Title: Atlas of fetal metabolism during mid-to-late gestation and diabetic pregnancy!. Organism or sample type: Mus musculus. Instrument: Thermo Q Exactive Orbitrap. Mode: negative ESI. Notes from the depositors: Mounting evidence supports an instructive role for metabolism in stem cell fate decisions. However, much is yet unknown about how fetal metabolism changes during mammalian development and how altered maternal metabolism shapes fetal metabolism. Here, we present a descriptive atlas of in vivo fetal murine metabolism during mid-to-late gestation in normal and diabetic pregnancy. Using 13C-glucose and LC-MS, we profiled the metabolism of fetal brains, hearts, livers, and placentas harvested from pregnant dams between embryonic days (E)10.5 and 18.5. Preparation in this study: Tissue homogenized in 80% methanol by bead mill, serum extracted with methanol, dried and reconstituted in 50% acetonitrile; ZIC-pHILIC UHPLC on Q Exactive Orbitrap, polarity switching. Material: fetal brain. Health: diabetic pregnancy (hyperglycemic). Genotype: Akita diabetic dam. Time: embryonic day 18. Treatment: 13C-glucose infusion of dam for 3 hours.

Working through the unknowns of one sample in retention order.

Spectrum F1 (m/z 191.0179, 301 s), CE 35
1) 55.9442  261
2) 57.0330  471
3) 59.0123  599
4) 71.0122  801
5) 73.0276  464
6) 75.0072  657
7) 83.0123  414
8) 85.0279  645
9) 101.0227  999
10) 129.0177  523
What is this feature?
The ion is C6H7O7-. A better scan would help confirm this. Much of the strong signal is not assigned to this ion.

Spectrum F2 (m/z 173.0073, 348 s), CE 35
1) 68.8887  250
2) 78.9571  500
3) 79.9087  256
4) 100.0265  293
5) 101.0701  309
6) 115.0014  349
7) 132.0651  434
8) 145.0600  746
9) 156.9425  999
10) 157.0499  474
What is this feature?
The ion is C6H5O6-. A better scan would help confirm this. Much of the strong signal is not assigned to this ion. The spectrum may be mixed.

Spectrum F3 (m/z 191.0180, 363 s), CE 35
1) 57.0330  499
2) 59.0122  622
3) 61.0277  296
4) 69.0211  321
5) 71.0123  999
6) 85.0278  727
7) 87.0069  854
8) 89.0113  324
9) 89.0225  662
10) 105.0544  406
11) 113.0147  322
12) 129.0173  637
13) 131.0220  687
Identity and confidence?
Ion formula probably C6H7O7-. A better scan would help confirm this. Much of the strong signal is not assigned to this ion.

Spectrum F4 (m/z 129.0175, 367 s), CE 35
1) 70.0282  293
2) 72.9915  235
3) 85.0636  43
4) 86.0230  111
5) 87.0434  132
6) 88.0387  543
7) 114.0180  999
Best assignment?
Ion formula probably C5H5O4-. A better scan would help confirm this. Much of the strong signal is not assigned to this ion.

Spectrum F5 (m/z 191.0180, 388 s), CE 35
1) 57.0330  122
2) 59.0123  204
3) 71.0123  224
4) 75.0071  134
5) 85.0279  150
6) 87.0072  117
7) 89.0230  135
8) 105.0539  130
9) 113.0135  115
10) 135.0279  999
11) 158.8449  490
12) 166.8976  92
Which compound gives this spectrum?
Ion formula probably C6H7O7-. A better scan would help confirm this. Much of the strong signal is not assigned to this ion.

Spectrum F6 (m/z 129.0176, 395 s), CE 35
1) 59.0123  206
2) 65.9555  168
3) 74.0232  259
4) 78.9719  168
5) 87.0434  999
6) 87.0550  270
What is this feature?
Ion formula probably C5H5O4-. A better scan would help confirm this. Much of the strong signal is not assigned to this ion.

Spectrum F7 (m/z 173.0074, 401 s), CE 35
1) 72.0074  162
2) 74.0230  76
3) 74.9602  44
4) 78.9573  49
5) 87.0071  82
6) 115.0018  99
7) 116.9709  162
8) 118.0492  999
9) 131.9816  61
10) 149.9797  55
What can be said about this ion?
The ion is C6H5O6-. A better scan would help confirm this. Much of the strong signal is not assigned to this ion.

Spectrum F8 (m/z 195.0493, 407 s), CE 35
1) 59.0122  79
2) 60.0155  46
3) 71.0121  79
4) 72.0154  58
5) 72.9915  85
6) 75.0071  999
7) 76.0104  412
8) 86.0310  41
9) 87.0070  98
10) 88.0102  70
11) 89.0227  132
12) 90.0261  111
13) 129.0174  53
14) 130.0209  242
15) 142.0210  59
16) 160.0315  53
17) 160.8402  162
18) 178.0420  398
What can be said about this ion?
The ion is C6H11O7-. A better scan would help confirm this. Much of the strong signal is not assigned to this ion.

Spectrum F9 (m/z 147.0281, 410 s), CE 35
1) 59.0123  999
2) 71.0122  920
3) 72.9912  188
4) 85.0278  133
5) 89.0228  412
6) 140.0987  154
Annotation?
Ion formula probably C5H7O5-. Much of the strong signal is not assigned to this ion.

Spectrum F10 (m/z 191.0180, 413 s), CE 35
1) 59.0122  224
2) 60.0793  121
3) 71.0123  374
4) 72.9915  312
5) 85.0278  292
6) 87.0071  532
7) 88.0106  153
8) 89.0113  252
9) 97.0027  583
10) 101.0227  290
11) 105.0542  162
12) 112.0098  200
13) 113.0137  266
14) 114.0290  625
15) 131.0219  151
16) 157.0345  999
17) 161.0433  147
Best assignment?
The ion is C6H7O7-. A better scan would help confirm this. Much of the strong signal is not assigned to this ion.

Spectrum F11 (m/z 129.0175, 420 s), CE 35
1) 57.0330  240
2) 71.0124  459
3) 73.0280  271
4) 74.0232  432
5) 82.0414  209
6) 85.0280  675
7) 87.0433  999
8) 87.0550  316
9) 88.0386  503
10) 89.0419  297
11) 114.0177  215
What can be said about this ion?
Precursor loses CO2 to 85.0280.

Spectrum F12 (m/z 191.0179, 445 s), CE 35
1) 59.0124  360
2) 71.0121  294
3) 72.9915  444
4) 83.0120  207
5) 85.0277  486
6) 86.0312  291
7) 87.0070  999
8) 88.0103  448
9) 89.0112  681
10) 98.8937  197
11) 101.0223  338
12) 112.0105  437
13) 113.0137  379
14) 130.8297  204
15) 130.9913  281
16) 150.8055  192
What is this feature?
Ion formula probably C6H7O7-. Much of the strong signal is not assigned to this ion.

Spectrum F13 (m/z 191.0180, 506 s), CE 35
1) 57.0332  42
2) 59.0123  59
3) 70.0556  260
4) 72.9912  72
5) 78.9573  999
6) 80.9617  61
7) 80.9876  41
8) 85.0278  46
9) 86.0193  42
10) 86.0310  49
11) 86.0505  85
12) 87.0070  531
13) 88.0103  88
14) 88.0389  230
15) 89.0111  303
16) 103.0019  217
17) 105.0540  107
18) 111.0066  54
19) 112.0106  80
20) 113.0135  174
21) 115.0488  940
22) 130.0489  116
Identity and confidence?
The ion is C6H7O7-. A better scan would help confirm this. Much of the strong signal is not assigned to this ion.
